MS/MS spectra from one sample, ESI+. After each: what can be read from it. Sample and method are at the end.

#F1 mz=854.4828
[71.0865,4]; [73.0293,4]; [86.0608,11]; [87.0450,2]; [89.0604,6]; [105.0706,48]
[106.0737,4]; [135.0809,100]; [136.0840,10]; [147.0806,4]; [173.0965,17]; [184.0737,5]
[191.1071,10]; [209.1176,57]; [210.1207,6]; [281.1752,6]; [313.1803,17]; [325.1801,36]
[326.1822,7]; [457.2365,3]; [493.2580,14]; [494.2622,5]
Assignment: By mass alone: 105.0706 C8H9+, 89.0604 C4H9O2+, 86.0608 C4H8NO+. Eluted at 922 s.

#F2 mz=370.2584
[57.0710,29] (C4H9+); [69.0709,15] (C5H9+); [71.0865,100] (C5H11+); [73.0294,15] (C3H5O2+); [81.0708,44] (C6H9+); [85.1020,54] (C6H13+)
[89.0605,85]; [93.0707,15] (C7H9+); [95.0863,63] (C7H11+); [107.0862,31] (C8H11+); [109.1016,52] (C8H13+); [121.0652,79]
[121.1016,26] (C9H13+); [123.1174,55] (C9H15+); [133.0864,44]; [135.1172,35] (C10H15+); [139.0758,14] (C8H11O2+); [149.1327,47] (C11H17+)
[163.1482,25] (C12H19+); [165.0911,85] (C10H13O2+); [205.1955,25] (C15H25+); [227.1278,64] (C12H19O4+)
Assignment: C20H36NO5+; most likely C20H32O5 as [M+NH4]+. No structure assigned. Confidence 0.84. Eluted at 927 s.

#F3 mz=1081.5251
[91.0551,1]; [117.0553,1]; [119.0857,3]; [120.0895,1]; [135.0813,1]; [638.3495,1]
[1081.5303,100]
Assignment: By mass alone: 119.0857 C9H11+, 117.0553 C5H9O3+, 91.0551 C7H7+. Often a marker: 91.0551 (benzyl or tropylium); isomers are possible. Eluted at 928 s.

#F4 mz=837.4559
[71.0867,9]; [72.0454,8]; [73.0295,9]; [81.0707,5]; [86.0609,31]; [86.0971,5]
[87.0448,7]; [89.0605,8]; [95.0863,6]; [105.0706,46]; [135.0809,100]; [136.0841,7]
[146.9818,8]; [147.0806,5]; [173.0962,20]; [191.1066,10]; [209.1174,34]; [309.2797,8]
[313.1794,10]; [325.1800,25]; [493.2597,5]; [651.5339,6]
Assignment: By mass alone: 105.0706 C8H9+, 95.0863 C7H11+, 89.0605 C4H9O2+, 87.0448 C4H7O2+, 86.0609 C4H8NO+, 73.0295 C3H5O2+, 72.0454 C3H6NO+. Eluted at 923 s.

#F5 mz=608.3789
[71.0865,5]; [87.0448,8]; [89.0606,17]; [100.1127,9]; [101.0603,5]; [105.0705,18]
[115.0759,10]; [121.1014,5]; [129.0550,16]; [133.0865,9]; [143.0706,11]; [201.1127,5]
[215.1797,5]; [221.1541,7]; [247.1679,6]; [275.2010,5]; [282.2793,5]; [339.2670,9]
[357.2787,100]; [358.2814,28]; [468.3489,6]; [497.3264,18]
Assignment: By mass alone: 133.0865 C6H13O3+, 115.0759 C6H11O2+, 105.0705 C8H9+, 101.0603 C5H9O2+, 100.1127 C6H14N+, 89.0606 C4H9O2+, 87.0448 C4H7O2+. Often a marker: 89.0606 (polyethylene glycol unit); isomers are possible. Eluted at 929 s.

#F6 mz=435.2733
[57.0710,6] (C4H9+); [59.0502,26] (C3H7O+); [71.0865,14] (C5H11+); [81.0708,6] (C6H9+); [87.0813,100] (C5H11O+); [89.0606,19]
[93.0707,7] (C7H9+); [95.0863,8] (C7H11+); [105.0705,11] (C8H9+); [105.0916,16] (C5H13O2+); [109.1018,8] (C8H13+); [121.1016,18] (C9H13+)
[133.0871,6]; [157.0471,6]; [165.0914,19] (C10H13O2+); [239.1793,10] (C18H23+); [241.1951,21] (C18H25+); [257.1896,9] (C18H25O+)
[267.1740,9]; [285.1851,26] (C19H25O2+); [286.1895,6]; [313.1790,10]
Assignment: C25H39O6+; most likely C25H38O6 as [M+H]+. No structure assigned. Confidence 0.78. Eluted at 929 s.

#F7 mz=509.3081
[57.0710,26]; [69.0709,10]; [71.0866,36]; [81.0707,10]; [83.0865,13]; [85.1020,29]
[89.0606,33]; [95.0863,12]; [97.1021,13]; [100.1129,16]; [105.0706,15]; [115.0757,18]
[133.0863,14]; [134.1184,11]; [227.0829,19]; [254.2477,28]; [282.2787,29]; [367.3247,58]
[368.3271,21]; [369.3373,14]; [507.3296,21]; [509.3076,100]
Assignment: By mass alone: 134.1184 C6H16NO2+, 133.0863 C6H13O3+, 115.0757 C6H11O2+, 105.0706 C8H9+, 100.1129 C6H14N+, 97.1021 C7H13+, 95.0863 C7H11+, 89.0606 C4H9O2+, 85.1020 C6H13+, 83.0865 C6H11+, 81.0707 C6H9+, 71.0866 C5H11+, 69.0709 C5H9+. Often a marker: 133.0863 (polyethylene glycol unit), 89.0606 (polyethylene glycol unit); isomers are possible. Eluted at 922 s.

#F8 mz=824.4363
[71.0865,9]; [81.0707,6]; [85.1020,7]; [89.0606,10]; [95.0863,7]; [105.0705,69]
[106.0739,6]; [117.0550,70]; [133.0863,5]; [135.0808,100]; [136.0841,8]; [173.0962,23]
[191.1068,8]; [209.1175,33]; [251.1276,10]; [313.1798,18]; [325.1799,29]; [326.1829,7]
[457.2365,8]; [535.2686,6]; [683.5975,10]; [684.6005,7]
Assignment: By mass alone: 117.0550 C5H9O3+, 105.0705 C8H9+, 95.0863 C7H11+, 89.0606 C4H9O2+, 85.1020 C6H13+, 81.0707 C6H9+, 71.0865 C5H11+. Eluted at 926 s.

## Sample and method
Species: Fusarium fujikuroi
Acquired on: Q Exactive
Sample: treatment: conditioned medium of R. solanacearum GMI1000 (ralsolamycin producer); material: culture extract; medium: low-nitrogen ICI medium (6 mM NH4NO3)
Data set: Fusarium
